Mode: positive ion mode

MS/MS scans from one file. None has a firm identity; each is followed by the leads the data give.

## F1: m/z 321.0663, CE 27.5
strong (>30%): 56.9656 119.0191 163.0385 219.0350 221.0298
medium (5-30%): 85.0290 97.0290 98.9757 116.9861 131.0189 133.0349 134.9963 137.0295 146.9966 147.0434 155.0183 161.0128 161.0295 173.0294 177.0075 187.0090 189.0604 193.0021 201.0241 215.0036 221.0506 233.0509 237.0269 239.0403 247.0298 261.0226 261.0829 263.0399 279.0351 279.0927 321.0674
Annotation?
Fragments with one fitting formula: 97.0290 C5H5O2+, 85.0290 C4H5O2+.

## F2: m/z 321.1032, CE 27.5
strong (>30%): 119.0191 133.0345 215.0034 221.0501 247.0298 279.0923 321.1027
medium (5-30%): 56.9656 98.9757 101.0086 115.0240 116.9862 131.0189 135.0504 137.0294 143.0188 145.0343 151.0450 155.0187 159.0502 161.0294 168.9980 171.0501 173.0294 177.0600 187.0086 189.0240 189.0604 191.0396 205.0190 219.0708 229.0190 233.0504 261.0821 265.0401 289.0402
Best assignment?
Neutral losses: C2H2O to 279.0923, C2H4O2 to 261.0821, C5H8O4 to 189.0604, C6H10O5 to 159.0502.

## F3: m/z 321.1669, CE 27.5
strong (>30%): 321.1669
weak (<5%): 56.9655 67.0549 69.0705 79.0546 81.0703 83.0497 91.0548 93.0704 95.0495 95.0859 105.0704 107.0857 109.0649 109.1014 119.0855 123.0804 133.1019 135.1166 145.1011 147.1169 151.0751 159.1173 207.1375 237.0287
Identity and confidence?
C16H26NaO5+; most likely C16H26O5 as [M+Na]+. No structure assigned. (p = 0.79).
Structure candidates for C16H26O5 [M+Na]+, most likely first: Artemether, COC1OC2OC3(C)CCC4C(C)CCC(C1C)C24OO3 15%; CC1CCC2C(C)C(O)OC3OC4(C)CCC1C32COO4 13%; CC1CCC2(C)C(C)C(O)OC3OC4(C)CCC1C32OO4 9%; other 63%
Annotated peaks: 321.1669 precursor; 207.1375 C13H19O2+; 159.1173 C12H15+; 151.0751 C9H11O2+; 147.1169 C11H15+; 145.1011 C11H13+; 135.1166 C10H15+; 133.1019 C10H13+; 123.0804 C8H11O+; 119.0855 C9H11+; 109.1014 C8H13+; 109.0649 C7H9O+; 107.0857 C8H11+; 105.0704 C8H9+; 95.0859 C7H11+; 95.0495 C6H7O+; 93.0704 C7H9+; 91.0548 C7H7+; 83.0497 C5H7O+; 81.0703 C6H9+; 79.0546 C6H7+; 69.0705 C5H9+; 67.0549 C5H7+

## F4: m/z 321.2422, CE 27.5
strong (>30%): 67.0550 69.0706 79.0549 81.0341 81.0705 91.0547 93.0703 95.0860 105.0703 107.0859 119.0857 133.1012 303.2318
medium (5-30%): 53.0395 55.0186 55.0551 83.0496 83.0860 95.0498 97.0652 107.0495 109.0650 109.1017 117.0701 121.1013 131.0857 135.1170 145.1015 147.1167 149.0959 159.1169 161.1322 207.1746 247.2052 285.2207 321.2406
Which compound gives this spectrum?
C20H33O3+; most likely C20H32O3 as [M+H]+. No structure assigned. (p = 0.78).
Annotated peaks: 321.2406 precursor; 303.2318 C20H31O2+ (H2O lost); 285.2207 C20H29O+ (2 H2O lost); 247.2052 C17H27O+ (C3H6O2 lost); 207.1746 C14H23O+; 161.1322 C12H17+; 159.1169 C12H15+; 149.0959 C10H13O+; 147.1167 C11H15+; 145.1015 C11H13+; 135.1170 C10H15+; 133.1012 C10H13+; 131.0857 C10H11+; 121.1013 C9H13+; 119.0857 C9H11+; 117.0701 C9H9+; 109.1017 C8H13+; 109.0650 C7H9O+; 107.0859 C8H11+; 107.0495 C7H7O+; 105.0703 C8H9+; 97.0652 C6H9O+; 95.0860 C7H11+; 95.0498 C6H7O+; 93.0703 C7H9+; 91.0547 C7H7+; 83.0860 C6H11+; 83.0496 C5H7O+; 81.0705 C6H9+; 81.0341 C5H5O+; 79.0549 C6H7+; 69.0706 C5H9+; 67.0550 C5H7+; 55.0551 C4H7+; 55.0186 C3H3O+; 53.0395 C4H5+

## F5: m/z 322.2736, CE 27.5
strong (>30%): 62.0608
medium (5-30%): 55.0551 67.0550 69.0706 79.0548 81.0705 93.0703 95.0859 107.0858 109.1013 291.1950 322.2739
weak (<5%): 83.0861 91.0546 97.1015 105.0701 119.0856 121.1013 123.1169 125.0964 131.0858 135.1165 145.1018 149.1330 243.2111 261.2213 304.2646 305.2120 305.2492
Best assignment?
Tentatively the lipid NAE 18:3 (C20H35NO2, [M+H]+). (p = 0.97).
Annotated peaks: 322.2739 precursor; 121.1013 C9H13+; 109.1013 C8H13+; 107.0858 C8H11+; 95.0859 C7H11+; 93.0703 C7H9+; 91.0546 C7H7+; 81.0705 C6H9+; 79.0548 C6H7+; 69.0706 C5H9+; 67.0550 C5H7+; 62.0608 C2H8NO+; 55.0551 C4H7+

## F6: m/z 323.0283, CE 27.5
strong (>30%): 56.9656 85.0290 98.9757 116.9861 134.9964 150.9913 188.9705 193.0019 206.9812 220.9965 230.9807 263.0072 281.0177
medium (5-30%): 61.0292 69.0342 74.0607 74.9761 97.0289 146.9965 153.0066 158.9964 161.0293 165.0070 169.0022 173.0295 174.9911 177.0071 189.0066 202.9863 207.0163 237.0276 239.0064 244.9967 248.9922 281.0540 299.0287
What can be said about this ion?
Probably not a sample metabolite as such: calcium adduct ion, CaC9H15O10+. (p = 0.87)

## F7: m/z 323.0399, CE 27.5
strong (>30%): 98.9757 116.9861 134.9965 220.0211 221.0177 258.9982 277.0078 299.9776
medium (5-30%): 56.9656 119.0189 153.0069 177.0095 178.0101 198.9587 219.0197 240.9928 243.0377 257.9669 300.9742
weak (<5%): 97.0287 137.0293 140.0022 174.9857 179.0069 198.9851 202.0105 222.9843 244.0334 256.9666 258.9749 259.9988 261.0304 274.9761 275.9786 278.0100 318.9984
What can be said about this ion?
Probably not a sample metabolite as such: calcium adduct ion, CaC9H14N3O6Na+. (p = 0.56)

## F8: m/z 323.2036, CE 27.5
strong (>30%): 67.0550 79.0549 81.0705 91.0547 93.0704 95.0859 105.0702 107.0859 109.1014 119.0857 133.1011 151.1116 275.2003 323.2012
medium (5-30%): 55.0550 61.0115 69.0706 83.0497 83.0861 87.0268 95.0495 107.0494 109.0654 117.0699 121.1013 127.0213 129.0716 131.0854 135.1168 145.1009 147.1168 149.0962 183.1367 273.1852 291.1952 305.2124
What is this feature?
Ranked ion formulas (unconfirmed): C19H31O2S+ (score 0.68, explains 76%). The first would be C19H30O2S as [M+H]+. Assuming C19H31O2S+: peaks explained: 275.2003 C18H27O2+, 273.1852 C18H25O2+, 151.1116 C10H15O+, 149.0962 C10H13O+, 147.1168 C11H15+, 145.1009 C11H13+, 135.1168 C10H15+, 133.1011 C10H13+, 131.0854 C10H11+, 127.0213 C6H7OS+, 121.1013 C9H13+, 119.0857 C9H11+, 117.0699 C9H9+, 109.1014 C8H13+, 109.0654 C7H9O+, 107.0859 C8H11+, 107.0494 C7H7O+, 105.0702 C8H9+, 95.0859 C7H11+, 95.0495 C6H7O+, 93.0704 C7H9+, 91.0547 C7H7+, 87.0268 C4H7S+, 83.0861 C6H11+, 83.0497 C5H7O+, 81.0705 C6H9+, 79.0549 C6H7+, 69.0706 C5H9+, 67.0550 C5H7+, 61.0115 C2H5S+, 55.0550 C4H7+. Neutral losses: CH4S to 275.2003.

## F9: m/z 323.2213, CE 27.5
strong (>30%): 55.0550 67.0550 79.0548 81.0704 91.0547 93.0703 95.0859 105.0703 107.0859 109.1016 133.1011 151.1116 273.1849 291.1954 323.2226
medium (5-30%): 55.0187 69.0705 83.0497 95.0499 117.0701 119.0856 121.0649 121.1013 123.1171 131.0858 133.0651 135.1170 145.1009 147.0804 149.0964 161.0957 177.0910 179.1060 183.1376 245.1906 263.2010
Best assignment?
Tentatively the lipid FA 18:4;O2 methyl ester (C19H30O4, [M+H]+). (p = 0.52).
Annotated peaks: 323.2226 precursor; 291.1954 C18H27O3+ (CH4O lost); 273.1849 C18H25O2+ (CH6O2 lost); 263.2010 C17H27O2+ (C2H4O2 lost); 245.1906 C17H25O+ (C2H6O3 lost); 183.1376 C11H19O2+; 179.1060 C11H15O2+; 177.0910 C11H13O2+; 161.0957 C11H13O+; 151.1116 C10H15O+; 149.0964 C10H13O+; 147.0804 C10H11O+; 145.1009 C11H13+; 135.1170 C10H15+; 133.1011 C10H13+; 133.0651 C9H9O+; 131.0858 C10H11+; 123.1171 C9H15+; 121.1013 C9H13+; 121.0649 C8H9O+; 119.0856 C9H11+; 117.0701 C9H9+; 109.1016 C8H13+; 107.0859 C8H11+; 105.0703 C8H9+; 95.0859 C7H11+; 95.0499 C6H7O+; 93.0703 C7H9+; 91.0547 C7H7+; 83.0497 C5H7O+; 81.0704 C6H9+; 79.0548 C6H7+; 69.0705 C5H9+; 67.0550 C5H7+; 55.0550 C4H7+; 55.0187 C3H3O+

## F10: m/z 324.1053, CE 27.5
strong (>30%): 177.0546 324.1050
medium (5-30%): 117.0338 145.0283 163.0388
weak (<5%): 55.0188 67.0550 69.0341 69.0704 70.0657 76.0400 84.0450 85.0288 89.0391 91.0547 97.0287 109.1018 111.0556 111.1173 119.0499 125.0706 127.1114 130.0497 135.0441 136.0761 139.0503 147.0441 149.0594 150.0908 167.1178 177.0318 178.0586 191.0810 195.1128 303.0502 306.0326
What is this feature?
Ranked ion formulas (unconfirmed): C13H19NNaO7+ (score 0.27, explains 77%). Fragments with one fitting formula: 139.0503 C6H7N2O2+, 130.0497 C5H8NO3+, 91.0547 C7H7+, 89.0391 C7H5+, 85.0288 C4H5O2+, 69.0704 C5H9+.

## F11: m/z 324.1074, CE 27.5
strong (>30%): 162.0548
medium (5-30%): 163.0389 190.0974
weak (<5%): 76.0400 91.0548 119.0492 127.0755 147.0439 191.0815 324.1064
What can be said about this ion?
C15H18NO7+; most likely C15H17NO7 as [M+H]+. No structure assigned. (p = 0.85).
Annotated peaks: 324.1064 precursor; 163.0389 C9H7O3+; 162.0548 C9H8NO2+

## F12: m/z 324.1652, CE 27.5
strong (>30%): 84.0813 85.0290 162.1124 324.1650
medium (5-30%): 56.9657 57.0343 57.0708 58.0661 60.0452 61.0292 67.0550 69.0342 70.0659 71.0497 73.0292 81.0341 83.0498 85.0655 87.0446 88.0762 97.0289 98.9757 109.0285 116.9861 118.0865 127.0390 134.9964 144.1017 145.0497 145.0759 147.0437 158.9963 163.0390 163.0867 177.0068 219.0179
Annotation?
C13H26NO8+; most likely C13H25NO8 as [M+H]+. No structure assigned. (p = 0.77).
Annotated peaks: 324.1650 precursor; 163.0390 C9H7O3+; 162.1124 C7H16NO3+; 147.0437 C9H7O2+; 145.0497 C6H9O4+; 144.1017 C7H14NO2+; 127.0390 C6H7O3+; 118.0865 C5H12NO2+; 109.0285 C6H5O2+; 97.0289 C5H5O2+; 88.0762 C4H10NO+; 87.0446 C4H7O2+; 85.0655 C5H9O+; 85.0290 C4H5O2+; 84.0813 C5H10N+; 83.0498 C5H7O+; 81.0341 C5H5O+; 73.0292 C3H5O2+; 71.0497 C4H7O+; 70.0659 C4H8N+; 69.0342 C4H5O+; 67.0550 C5H7+; 61.0292 C2H5O2+; 60.0452 C2H6NO+; 58.0661 C3H8N+; 57.0708 C4H9+; 57.0343 C3H5O+

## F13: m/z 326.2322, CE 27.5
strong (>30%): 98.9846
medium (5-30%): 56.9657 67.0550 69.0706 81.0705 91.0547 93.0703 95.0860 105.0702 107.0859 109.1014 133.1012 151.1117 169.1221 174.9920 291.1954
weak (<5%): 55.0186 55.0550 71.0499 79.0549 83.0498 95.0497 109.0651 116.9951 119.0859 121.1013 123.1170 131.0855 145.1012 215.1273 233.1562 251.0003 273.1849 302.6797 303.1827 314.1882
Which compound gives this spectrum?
C18H32NO4+; most likely C18H28O4 as [M+NH4]+. No structure assigned. (p = 0.81).
Annotated peaks: 291.1954 C18H27O3+ (H2O + NH3 lost); 169.1221 C10H17O2+; 151.1117 C10H15O+; 133.1012 C10H13+; 109.1014 C8H13+; 107.0859 C8H11+; 105.0702 C8H9+; 95.0860 C7H11+; 93.0703 C7H9+; 91.0547 C7H7+; 81.0705 C6H9+; 79.0549 C6H7+; 69.0706 C5H9+; 67.0550 C5H7+; 55.0550 C4H7+; 55.0186 C3H3O+

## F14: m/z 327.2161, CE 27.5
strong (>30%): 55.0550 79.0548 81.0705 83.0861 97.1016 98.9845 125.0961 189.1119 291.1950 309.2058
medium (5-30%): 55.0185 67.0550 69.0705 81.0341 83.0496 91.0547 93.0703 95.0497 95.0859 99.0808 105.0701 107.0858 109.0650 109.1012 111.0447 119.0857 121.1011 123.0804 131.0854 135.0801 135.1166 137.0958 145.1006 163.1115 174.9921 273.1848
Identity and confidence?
C18H31O5+; most likely C18H30O5 as [M+H]+. No structure assigned. (p = 0.75).
Annotated peaks: 309.2058 C18H29O4+ (H2O lost); 291.1950 C18H27O3+ (2 H2O lost); 273.1848 C18H25O2+ (3 H2O lost); 189.1119 C9H17O4+; 163.1115 C11H15O+; 145.1006 C11H13+; 137.0958 C9H13O+; 135.1166 C10H15+; 135.0801 C9H11O+; 131.0854 C10H11+; 125.0961 C8H13O+; 123.0804 C8H11O+; 121.1011 C9H13+; 119.0857 C9H11+; 111.0447 C6H7O2+; 109.1012 C8H13+; 109.0650 C7H9O+; 107.0858 C8H11+; 105.0701 C8H9+; 99.0808 C6H11O+; 97.1016 C7H13+; 95.0859 C7H11+; 95.0497 C6H7O+; 93.0703 C7H9+; 91.0547 C7H7+; 83.0861 C6H11+; 83.0496 C5H7O+; 81.0705 C6H9+; 81.0341 C5H5O+; 79.0548 C6H7+; 69.0705 C5H9+; 67.0550 C5H7+; 55.0550 C4H7+; 55.0185 C3H3O+

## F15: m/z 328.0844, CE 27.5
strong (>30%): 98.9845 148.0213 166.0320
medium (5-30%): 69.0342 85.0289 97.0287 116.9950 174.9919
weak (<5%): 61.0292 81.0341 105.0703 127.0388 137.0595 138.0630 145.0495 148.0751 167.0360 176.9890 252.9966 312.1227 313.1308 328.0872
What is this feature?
C14H18NO6S+; most likely C14H17NO6S as [M+H]+. No structure assigned. Likely class: Organooxygen compounds. (p = 0.97).
Structure candidates for C14H17NO6S [M+H]+, most likely first: OCC1OC(OCc2nc3ccccc3s2)C(O)C(O)C1O (in silico) 20%; other 80%
Annotated peaks: 328.0872 precursor; 166.0320 C8H8NOS+; 148.0213 C8H6NS+; 137.0595 C8H9O2+; 127.0388 C6H7O3+; 97.0287 C5H5O2+; 85.0289 C4H5O2+; 69.0342 C4H5O+
